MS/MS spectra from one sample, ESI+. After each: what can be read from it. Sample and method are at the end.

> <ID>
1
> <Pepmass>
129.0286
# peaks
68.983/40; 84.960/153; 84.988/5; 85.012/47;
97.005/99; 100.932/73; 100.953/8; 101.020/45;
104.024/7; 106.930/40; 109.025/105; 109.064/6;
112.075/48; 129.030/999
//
Reads as inorganic or metal-containing ion. This scan alone may not settle the call. Elutes at 6.4 min.

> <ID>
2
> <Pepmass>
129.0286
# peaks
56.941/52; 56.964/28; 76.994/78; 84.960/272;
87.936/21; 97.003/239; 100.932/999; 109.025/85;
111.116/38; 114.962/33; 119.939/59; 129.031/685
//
Reads as inorganic or metal-containing ion. Elutes at 19.8 min.

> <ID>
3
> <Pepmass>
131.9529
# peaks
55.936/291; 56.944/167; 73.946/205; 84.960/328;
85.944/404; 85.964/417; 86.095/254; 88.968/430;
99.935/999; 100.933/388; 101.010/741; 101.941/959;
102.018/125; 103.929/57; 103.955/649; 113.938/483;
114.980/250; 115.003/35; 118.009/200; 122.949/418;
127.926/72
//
Reads as inorganic or metal-containing ion. Elutes at 18.3 min.

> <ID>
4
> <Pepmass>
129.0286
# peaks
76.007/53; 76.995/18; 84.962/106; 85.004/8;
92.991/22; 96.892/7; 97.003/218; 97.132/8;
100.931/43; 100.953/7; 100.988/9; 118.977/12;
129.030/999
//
Reads as inorganic or metal-containing ion. This scan alone may not settle the call. Elutes at 7.0 min.

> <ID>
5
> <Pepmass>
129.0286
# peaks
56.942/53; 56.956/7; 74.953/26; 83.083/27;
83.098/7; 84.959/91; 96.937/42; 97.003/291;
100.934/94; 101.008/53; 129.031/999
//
Reads as inorganic or metal-containing ion. Elutes at 8.1 min.

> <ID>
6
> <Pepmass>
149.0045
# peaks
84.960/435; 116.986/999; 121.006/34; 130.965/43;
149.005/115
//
Reads as inorganic or metal-containing ion. Elutes at 6.6 min.

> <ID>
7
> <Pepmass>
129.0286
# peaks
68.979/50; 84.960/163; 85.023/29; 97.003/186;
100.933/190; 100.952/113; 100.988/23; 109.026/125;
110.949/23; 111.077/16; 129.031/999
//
Reads as inorganic or metal-containing ion. Elutes at 9.2 min.

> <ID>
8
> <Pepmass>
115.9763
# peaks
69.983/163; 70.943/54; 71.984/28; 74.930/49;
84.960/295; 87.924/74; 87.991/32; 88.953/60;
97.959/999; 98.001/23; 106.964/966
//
Reads as inorganic or metal-containing ion. Elutes at 21.8 min.

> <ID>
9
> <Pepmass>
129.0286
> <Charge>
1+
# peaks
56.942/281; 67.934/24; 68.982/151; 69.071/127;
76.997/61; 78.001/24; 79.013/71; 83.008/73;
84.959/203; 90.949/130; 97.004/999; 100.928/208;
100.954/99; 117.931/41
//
Reads as inorganic or metal-containing ion. This scan alone may not settle the call. Elutes at 9.7 min.

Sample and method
Source: Mus musculus
MS platform: 6545 Q-TOF LC/MS
Health: healthy
Material: bronchoalveolar lavage fluid
Treatment: untreated
Extract: chloroform-methanol-water (1:3:1)
Latitude and longitude as deposited: 40.00 N, 83.02 W
Data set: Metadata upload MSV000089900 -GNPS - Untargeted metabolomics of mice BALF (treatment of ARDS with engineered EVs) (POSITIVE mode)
